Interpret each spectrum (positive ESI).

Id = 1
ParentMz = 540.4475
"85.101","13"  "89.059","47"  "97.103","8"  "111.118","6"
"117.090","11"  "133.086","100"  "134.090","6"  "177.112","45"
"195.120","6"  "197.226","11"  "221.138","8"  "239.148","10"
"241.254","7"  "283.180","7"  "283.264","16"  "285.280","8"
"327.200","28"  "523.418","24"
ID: [M+NH4]+ of C28H58O8; a weak lead is CCCCCCCCCCCCCCOCCOCCOCCOCCOCCOCCOCCO or something close to it. Class: Organooxygen compounds. Confidence 0.55. tR 434 s.
Candidates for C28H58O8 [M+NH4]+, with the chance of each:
55% CCCCCCCCCCCCCCOCCOCCOCCOCCOCCOCCOCCO
45% none of these
Fragment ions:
m/z 523.418 C28H59O8+ (loss of NH3)
m/z 327.200 C14H31O8+
m/z 285.280 C18H37O2+
m/z 283.264 C18H35O2+
m/z 241.254 C16H33O+
m/z 239.148 C10H23O6+
m/z 197.226 C14H29+
m/z 85.101 C6H13+

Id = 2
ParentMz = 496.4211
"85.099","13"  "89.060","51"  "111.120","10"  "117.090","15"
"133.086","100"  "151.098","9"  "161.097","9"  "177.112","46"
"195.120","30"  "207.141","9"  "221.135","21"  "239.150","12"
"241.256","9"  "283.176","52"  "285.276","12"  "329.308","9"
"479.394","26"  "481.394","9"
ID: Likely formula C26H54O7 ([M+NH4]+, ion C26H58NO7+). Class: Organooxygen compounds. Confidence 0.84. tR 434 s.
Candidates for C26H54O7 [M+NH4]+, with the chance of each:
44% 3,6,9,12,15,18-Hexaoxadotriacontan-1-ol, CCCCCCCCCCCCCCOCCOCCOCCOCCOCCOCCO
3% CCCCCCCOCCOCCOCCOCCOCCOCCOCCCCCCC
53% none of these
Fragment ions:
m/z 479.394 C26H55O7+ (loss of NH3)
m/z 283.176 C12H27O7+
m/z 239.150 C10H23O6+
m/z 151.098 C6H15O4+

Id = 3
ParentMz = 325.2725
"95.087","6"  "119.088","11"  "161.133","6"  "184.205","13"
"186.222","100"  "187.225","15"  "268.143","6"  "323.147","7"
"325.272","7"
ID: Best ion formula, uncertain: C20H37O3+. A better scan would help confirm this. Much of the strong signal is not assigned to this ion. tR 437 s.

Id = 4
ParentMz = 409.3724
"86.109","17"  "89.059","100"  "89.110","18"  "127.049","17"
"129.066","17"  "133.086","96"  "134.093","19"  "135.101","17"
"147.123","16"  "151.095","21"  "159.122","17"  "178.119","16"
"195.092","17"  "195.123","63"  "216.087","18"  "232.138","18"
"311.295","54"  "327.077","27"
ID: Small ions: 147.123 C5H15N4O+, 135.101 C6H15O3+, 127.049 C5H7N2O2+, 89.059 C4H9O2+. Often a marker: 89.059 (polyethylene glycol unit); isomers are possible. No formula scored well. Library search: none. tR 438 s.

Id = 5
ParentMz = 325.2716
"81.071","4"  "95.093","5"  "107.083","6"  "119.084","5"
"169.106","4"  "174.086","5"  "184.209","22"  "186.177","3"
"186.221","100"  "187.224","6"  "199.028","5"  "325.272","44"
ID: Best ion formula, uncertain: C20H37O3+. A better scan would help confirm this. Much of the strong signal is not assigned to this ion. tR 440 s.

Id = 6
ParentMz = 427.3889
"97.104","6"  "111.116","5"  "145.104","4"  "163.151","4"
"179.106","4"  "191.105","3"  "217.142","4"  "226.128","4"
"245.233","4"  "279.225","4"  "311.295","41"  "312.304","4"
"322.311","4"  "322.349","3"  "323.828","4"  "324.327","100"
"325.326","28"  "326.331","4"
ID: [M+H]+ of C25H50N2O3; a weak lead is carboxymethyl-dimethyl-[3-(octadecanoylamino)propyl]azanium, CCCCCCCCCCCCCCCCCC(=O)NCCC[N+](C)(C)CC(=O)[O-] or something close to it. A better scan would help confirm this. Confidence 0.68. tR 442 s.
Candidates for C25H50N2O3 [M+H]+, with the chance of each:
68% carboxymethyl-dimethyl-[3-(octadecanoylamino)propyl]azanium, CCCCCCCCCCCCCCCCCC(=O)NCCC[N+](C)(C)CC(=O)[O-]
32% none of these
Fragment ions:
m/z 324.327 C21H42NO+
m/z 311.295 C20H39O2+
m/z 179.106 C11H15O2+
m/z 111.116 C8H15+

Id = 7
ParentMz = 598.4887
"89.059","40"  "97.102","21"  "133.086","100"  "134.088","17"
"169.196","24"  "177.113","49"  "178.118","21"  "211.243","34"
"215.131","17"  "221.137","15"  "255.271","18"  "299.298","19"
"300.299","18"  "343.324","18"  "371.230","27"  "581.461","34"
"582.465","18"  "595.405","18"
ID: Likely formula C31H64O9 ([M+NH4]+, ion C31H68NO9+). Confidence 0.75. tR 450 s.
Candidates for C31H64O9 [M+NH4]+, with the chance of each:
20% CCCCCCCCCCCCCCCOCCOCCOCCOCCOCCOCCOCCOCCO
80% none of these
Fragment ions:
m/z 581.461 C31H65O9+ (loss of NH3)
m/z 371.230 C16H35O9+
m/z 215.131 C14H17NO+•
m/z 211.243 C15H31+
m/z 97.102 C7H13+

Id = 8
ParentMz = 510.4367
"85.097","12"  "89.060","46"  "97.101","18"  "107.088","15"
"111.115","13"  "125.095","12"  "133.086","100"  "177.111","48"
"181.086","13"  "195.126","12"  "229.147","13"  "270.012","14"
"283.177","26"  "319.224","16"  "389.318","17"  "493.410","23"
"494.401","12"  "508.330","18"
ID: Best ion formula, uncertain: C27H60NO7+. Confidence 0.62. tR 455 s.
Fragment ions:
m/z 493.410 C27H57O7+ (loss of NH3)
m/z 283.177 C12H27O7+
m/z 195.126 C11H17NO2+•
m/z 181.086 C10H13O3+
m/z 125.095 C8H13O+
m/z 97.101 C7H13+

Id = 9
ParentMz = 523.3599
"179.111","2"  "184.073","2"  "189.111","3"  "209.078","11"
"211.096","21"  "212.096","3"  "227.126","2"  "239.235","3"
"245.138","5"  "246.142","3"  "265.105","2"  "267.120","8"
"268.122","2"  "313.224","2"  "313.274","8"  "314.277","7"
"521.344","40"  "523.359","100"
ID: The ion is C28H52NaO7+. Class: Glycerolipids. Confidence 1.00. tR 461 s.
Fragment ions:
m/z 523.359 C28H52NaO7+ precursor
m/z 313.274 C19H37O3+
m/z 267.120 C12H20NaO5+
m/z 265.105 C12H18NaO5+
m/z 227.126 C10H20NaO4+
m/z 211.096 C11H15O4+
m/z 209.078 C9H14NaO4+
m/z 189.111 C9H17O4+

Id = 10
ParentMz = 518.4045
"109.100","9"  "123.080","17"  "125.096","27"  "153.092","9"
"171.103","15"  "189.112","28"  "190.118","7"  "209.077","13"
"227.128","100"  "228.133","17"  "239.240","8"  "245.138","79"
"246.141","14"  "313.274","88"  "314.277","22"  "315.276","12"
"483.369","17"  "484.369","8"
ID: Best ion formula, uncertain: C28H56NO7+. tR 462 s.
Fragment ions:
m/z 483.369 C28H51O6+ (loss of H2O + NH3)
m/z 313.274 C19H37O3+
m/z 245.138 C12H21O5+
m/z 227.128 C12H19O4+
m/z 189.112 C9H17O4+
m/z 153.092 C9H13O2+
m/z 125.096 C8H13O+
m/z 123.080 C8H11O+
m/z 109.100 C8H13+

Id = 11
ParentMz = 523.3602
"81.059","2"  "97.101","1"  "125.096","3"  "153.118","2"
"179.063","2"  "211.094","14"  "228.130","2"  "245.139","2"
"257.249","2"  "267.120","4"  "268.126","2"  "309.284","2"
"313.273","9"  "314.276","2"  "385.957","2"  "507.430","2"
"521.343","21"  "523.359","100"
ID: The ion is C28H52NaO7+. Class: Glycerolipids. A better scan would help confirm this. Confidence 0.98. tR 463 s.
Fragment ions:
m/z 523.359 C28H52NaO7+ precursor
m/z 313.273 C19H37O3+
m/z 267.120 C12H20NaO5+
m/z 257.249 C16H33O2+
m/z 245.139 C12H21O5+
m/z 211.094 C9H16NaO4+
m/z 125.096 C8H13O+
m/z 97.101 C7H13+

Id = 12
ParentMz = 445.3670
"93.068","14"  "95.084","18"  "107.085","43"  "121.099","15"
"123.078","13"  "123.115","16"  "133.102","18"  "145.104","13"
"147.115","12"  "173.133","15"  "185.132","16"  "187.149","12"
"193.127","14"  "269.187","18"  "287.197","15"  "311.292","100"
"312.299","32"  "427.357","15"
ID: The ion is C29H49O3+. A better scan would help confirm this. tR 464 s.

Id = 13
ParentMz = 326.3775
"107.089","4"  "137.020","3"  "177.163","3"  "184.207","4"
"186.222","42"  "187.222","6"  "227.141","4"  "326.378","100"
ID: [M]+ of C22H48N; a weak lead is Didecyl-dimethylammonium, CCCCCCCCCC[N+](C)(C)CCCCCCCCCC or something close to it. Class: Organonitrogen compounds. A better scan would help confirm this. Confidence 0.57. tR 473 s.
Candidates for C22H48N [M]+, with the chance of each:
57% Didecyl-dimethylammonium, CCCCCCCCCC[N+](C)(C)CCCCCCCCCC
4% decyl-dimethyl-(8-methylnonyl)azanium, CCCCCCCCCC[N+](C)(C)CCCCCCCC(C)C
39% none of these
Fragment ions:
m/z 326.378 C22H48N+ precursor
m/z 186.222 C12H28N+

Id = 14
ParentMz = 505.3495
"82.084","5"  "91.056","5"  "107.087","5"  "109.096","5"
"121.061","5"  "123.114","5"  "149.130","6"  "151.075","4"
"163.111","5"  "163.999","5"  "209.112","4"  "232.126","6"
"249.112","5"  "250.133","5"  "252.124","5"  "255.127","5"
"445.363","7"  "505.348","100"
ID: Best ion formula, uncertain: C28H50NaO6+. tR 479 s.

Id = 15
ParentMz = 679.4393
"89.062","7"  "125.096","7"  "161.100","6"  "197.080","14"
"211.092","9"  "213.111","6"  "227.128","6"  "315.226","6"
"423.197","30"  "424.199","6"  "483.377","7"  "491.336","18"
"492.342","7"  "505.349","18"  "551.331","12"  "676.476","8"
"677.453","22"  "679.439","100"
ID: Best ion formula, uncertain: C36H64NaO10+. tR 483 s.

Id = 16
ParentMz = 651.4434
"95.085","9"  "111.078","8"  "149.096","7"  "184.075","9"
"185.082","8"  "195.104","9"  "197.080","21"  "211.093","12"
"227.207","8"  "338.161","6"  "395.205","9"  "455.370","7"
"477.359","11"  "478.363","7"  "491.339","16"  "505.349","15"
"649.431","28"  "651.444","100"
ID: Small ions: 95.085 C7H11+. No formula scored well. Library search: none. tR 485 s.

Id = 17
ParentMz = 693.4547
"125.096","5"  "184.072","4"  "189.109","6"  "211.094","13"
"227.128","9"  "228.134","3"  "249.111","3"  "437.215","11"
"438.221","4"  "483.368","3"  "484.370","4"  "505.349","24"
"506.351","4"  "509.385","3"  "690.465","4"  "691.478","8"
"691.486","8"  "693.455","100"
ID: Best ion formula, uncertain: C37H66NaO10+. tR 490 s.
Fragment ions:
m/z 693.455 C37H66NaO10+ precursor
m/z 509.385 C30H53O6+
m/z 437.215 C21H34NaO8+
m/z 227.128 C12H19O4+
m/z 211.094 C9H16NaO4+
m/z 125.096 C8H13O+

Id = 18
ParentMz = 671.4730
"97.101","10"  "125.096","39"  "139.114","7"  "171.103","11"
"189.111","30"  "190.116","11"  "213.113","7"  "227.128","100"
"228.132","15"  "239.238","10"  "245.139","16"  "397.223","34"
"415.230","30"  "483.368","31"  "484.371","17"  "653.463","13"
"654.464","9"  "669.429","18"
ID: Best ion formula, uncertain: C37H67O10+. tR 491 s.
Fragment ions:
m/z 653.463 C37H65O9+ (loss of H2O)
m/z 483.368 C28H51O6+
m/z 397.223 C21H33O7+
m/z 245.139 C12H21O5+
m/z 239.238 C16H31O+
m/z 227.128 C12H19O4+
m/z 213.113 C11H17O4+
m/z 189.111 C9H17O4+
m/z 125.096 C8H13O+
m/z 97.101 C7H13+

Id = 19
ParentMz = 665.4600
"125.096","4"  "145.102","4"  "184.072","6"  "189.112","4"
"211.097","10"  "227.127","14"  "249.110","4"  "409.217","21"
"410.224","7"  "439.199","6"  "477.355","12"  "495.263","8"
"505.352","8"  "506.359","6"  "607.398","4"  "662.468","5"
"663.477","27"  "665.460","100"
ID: The ion is C36H66NaO9+. Confidence 0.92. tR 493 s.
Fragment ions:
m/z 665.460 C36H66NaO9+ precursor
m/z 505.352 C28H50NaO6+
m/z 409.217 C20H34NaO7+
m/z 249.110 C12H18NaO4+
m/z 211.097 C11H15O4+
m/z 189.112 C9H17O4+
m/z 184.072 C9H12O4+•
m/z 145.102 C11H13+
m/z 125.096 C8H13O+

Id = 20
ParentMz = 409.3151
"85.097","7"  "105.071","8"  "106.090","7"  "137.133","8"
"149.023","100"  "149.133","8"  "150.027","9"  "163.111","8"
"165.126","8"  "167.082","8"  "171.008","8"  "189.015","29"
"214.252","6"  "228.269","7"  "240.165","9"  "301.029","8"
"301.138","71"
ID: Small ions: 149.133 C11H17+, 137.133 C10H17+, 105.071 C8H9+. No formula scored well. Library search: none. tR 496 s.

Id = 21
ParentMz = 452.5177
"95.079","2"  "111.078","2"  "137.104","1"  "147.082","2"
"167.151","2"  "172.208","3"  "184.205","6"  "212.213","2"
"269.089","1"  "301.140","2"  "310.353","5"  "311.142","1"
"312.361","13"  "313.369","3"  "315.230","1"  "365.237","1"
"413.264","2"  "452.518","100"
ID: Likely formula C31H66N ([M]+, ion C31H66N+). tR 499 s.

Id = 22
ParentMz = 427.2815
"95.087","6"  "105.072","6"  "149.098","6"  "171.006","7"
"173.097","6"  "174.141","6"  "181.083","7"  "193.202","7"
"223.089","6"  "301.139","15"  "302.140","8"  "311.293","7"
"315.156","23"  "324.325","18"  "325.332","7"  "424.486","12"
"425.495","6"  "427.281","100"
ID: Best ion formula, uncertain: C25H40NaO4+. tR 503 s.

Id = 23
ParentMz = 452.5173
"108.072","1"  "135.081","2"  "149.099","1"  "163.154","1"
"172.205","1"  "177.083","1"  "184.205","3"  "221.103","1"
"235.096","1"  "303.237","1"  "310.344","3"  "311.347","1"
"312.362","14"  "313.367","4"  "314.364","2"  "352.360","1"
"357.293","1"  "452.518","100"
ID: Likely formula C31H66N ([M]+, ion C31H66N+). Class: Organonitrogen compounds. Confidence 0.75. tR 504 s.
Candidates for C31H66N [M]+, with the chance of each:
30% tris-decyl(methyl)azanium, CCCCCCCCCC[N+](C)(CCCCCCCCCC)CCCCCCCCCC
13% decyl-dimethyl-nonadecylazanium, CCCCCCCCCCCCCCCCCCC[N+](C)(C)CCCCCCCCCC
57% none of these
Fragment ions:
m/z 452.518 C31H66N+ precursor
m/z 312.362 C21H46N+
m/z 184.205 C12H26N+
m/z 172.205 C11H26N+

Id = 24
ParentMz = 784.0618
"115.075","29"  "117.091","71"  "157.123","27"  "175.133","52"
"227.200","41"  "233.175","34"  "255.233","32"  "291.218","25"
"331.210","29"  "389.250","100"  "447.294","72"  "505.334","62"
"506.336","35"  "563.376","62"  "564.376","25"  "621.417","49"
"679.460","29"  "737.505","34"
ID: Small ions: 157.123 C9H17O2+, 117.091 C6H13O2+. No formula scored well. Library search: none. tR 506 s.

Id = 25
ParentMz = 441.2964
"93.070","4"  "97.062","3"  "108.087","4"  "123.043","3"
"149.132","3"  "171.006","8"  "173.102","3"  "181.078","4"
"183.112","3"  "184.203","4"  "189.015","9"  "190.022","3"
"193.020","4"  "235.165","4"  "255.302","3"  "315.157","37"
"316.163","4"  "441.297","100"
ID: [M+Na]+ of C26H42O4; a weak lead is Diisononyl phthalate, CC(C)CCCCCCOC(=O)c1ccccc1C(=O)OCCCCCCC(C)C or something close to it. Class: Benzene and substituted derivatives. Confidence 0.63. tR 509 s.
Candidates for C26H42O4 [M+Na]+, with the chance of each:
43% Diisononyl phthalate, CC(C)CCCCCCOC(=O)c1ccccc1C(=O)OCCCCCCC(C)C
57% none of these
Fragment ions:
m/z 441.297 C26H42NaO4+ precursor
m/z 315.157 C17H24NaO4+
m/z 235.165 C13H24NaO2+
m/z 189.015 C8H6NaO4+
m/z 149.132 C11H17+
m/z 123.043 C7H7O2+
m/z 97.062 C4H10NaO+
m/z 93.070 C7H9+

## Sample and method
Species: Homo sapiens
Instrument: maXis
Study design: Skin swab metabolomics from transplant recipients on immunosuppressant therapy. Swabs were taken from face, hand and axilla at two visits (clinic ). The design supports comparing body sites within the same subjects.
Material: hand skin swab
Time: clinic visit
Method: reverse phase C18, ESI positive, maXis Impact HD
Clinical group: transplant recipients, chronic illness
Extract: methanol 100%
Treatment: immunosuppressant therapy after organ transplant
Side: Right
Project: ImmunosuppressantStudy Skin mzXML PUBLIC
